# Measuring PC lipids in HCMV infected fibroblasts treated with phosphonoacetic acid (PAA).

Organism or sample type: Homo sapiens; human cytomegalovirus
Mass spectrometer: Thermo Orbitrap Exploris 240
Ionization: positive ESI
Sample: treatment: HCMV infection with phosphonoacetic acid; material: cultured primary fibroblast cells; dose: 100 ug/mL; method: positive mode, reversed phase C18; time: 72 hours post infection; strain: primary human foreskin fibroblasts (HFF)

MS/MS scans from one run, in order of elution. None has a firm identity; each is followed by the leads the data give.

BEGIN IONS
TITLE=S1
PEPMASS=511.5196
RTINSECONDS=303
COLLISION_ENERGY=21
256.2637 999 C16H34NO+
387.9853 159
158.9643 159
122.8602 157
86.9347 145
271.7964 145
90.9395 142
104.1069 142 C5H14NO+
END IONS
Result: Tentative composition C32H67N2O2+.

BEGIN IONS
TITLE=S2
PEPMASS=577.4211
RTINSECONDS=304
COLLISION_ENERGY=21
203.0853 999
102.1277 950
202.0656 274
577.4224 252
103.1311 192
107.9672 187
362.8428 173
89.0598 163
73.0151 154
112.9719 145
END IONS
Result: Tentative formulas, best first: C33H57N2O6+ (58% of fragment height). If C33H57N2O6+: peaks explained: 203.0853 C16H11+, 202.0656 C15H8N+, 102.1277 C6H16N+.

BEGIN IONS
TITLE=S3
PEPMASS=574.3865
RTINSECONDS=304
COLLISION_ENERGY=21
184.0733 999 C5H15NO4P+
574.3860 621 C30H57NO7P+ precursor
243.8044 41
74.9210 40
227.0355 37
117.9956 36
149.9610 36
251.1609 36
90.0261 34
236.0655 33
139.1726 30
END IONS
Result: Tentative composition C30H57NO7P+. Class: Glycerophospholipids.

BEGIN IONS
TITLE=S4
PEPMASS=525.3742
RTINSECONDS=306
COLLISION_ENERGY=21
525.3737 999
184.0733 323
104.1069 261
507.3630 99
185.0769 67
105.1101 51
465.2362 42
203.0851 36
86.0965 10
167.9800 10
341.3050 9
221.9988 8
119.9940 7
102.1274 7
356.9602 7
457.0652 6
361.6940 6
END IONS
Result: The ion is C26H55NO7P+. Class: Glycerophospholipids. What was isolated is the M+1 isotope of that ion.

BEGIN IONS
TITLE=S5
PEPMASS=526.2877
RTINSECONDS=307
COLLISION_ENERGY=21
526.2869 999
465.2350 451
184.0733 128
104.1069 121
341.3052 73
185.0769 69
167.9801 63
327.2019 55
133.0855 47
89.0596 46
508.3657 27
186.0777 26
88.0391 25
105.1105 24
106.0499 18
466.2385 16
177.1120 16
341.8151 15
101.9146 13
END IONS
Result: Not annotated. The spectrum may be mixed.

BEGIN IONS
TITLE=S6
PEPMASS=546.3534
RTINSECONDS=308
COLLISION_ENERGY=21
546.3524 999 C26H54NNaO7P+ precursor
487.2788 700 C23H45NaO7P+ (loss of C3H9N)
104.1070 398 C5H14NO+
86.0964 66 C5H12N+
488.2849 42
184.0730 37
503.2441 32
295.6997 30
92.0145 27
493.1022 27
287.8541 26
343.7146 26
67.9519 26
306.2829 23
END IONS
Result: A weak lead: LPC 18:0, C26H54NO7P, [M+Na]+.

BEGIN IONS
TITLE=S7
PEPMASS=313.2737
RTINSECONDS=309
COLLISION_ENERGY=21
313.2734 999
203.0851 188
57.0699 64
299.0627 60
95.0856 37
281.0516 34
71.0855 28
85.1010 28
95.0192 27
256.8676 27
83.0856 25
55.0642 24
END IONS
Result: No confident match or formula.

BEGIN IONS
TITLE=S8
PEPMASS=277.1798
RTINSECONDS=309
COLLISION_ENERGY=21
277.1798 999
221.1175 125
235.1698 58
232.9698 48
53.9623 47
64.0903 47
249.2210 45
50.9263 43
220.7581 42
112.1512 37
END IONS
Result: Tentative composition C17H25O3+.

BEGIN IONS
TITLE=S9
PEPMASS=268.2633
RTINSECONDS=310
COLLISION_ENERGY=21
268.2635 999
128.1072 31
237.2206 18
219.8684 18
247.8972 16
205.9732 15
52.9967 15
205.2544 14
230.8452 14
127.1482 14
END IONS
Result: Tentative composition C17H34NO+. A better scan would help confirm this.

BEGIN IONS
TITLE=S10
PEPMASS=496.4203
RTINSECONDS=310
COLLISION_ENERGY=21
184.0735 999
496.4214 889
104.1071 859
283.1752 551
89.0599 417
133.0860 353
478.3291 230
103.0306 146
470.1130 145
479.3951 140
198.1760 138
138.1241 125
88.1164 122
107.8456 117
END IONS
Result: Not annotated. The spectrum may be mixed.

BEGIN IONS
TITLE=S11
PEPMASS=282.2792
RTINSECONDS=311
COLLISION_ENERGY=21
282.2791 999 C18H36NO+ precursor
265.2526 92 C18H33O+ (loss of NH3)
247.2421 73 C18H31+ (loss of H2O + NH3)
97.1012 44 C7H13+
83.0855 39 C6H11+
149.1324 27 C11H17+
111.1170 26 C8H15+
135.1170 23 C10H15+
95.0855 23 C7H11+
114.0913 21 C6H12NO+
57.0699 19 C4H9+
100.0756 19 C5H10NO+
142.1226 18 C8H16NO+
71.0854 15 C5H11+
125.1322 14 C9H17+
151.1482 14 C11H19+
81.0699 13 C6H9+
109.1011 12 C8H13+
123.1169 12 C9H15+
69.0699 12 C5H9+
128.1071 11 C7H14NO+
85.1012 11 C6H13+
184.1689 11 C11H22NO+ (loss of C7H14)
107.0856 10 C8H11+
114.0114 10
121.1012 10 C9H13+
165.1632 9 C12H21+
163.1479 9
137.1325 9 C10H17+
121.0073 9
170.1541 8 C10H20NO+
201.9132 8
198.1849 8 C12H24NO+ (loss of C6H12)
90.0566 7
END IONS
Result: A weak lead: FA 18:1 amide, C18H35NO, [M+H]+.

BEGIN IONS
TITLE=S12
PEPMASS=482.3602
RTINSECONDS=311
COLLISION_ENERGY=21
341.3052 999 C21H41O3+
482.3618 185 C24H53NO6P+ precursor
464.3133 182
62.0601 180 C2H8NO+
104.1070 102 C5H14NO+
421.2716 64
310.3098 62 C20H40NO+
283.1754 60
89.0599 40
342.3080 21
202.0888 21
80.9481 16
155.0106 15
198.0542 14
163.9412 13
464.1219 13
216.0638 12
END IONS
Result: A weak lead: LPC O-16:0, C24H52NO6P, [M+H]+. A better scan would help confirm this. The spectrum may be mixed.

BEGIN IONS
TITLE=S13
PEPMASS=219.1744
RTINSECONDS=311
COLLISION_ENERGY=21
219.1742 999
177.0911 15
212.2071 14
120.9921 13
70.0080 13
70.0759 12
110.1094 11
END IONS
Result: Tentative composition C15H23O+. A better scan would help confirm this.

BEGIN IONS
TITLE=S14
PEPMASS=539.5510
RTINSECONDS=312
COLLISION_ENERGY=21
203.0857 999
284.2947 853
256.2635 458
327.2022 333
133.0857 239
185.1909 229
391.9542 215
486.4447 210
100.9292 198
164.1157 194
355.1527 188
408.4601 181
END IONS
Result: Tentative composition C34H71N2O2+. A better scan would help confirm this.

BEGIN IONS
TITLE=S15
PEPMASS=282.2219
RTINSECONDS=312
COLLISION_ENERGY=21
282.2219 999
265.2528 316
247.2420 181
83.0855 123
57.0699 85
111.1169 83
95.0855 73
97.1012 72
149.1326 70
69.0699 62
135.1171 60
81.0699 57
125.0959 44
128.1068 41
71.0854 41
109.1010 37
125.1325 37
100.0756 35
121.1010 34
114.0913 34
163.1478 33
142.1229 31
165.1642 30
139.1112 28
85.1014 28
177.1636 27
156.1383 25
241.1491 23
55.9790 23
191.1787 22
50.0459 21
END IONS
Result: Unknown. The spectrum may be mixed.

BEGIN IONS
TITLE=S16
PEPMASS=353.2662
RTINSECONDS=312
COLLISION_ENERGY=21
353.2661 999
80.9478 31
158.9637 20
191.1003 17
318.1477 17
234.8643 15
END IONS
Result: The ion is C19H38NaO4+. This ion alone may not settle the call.
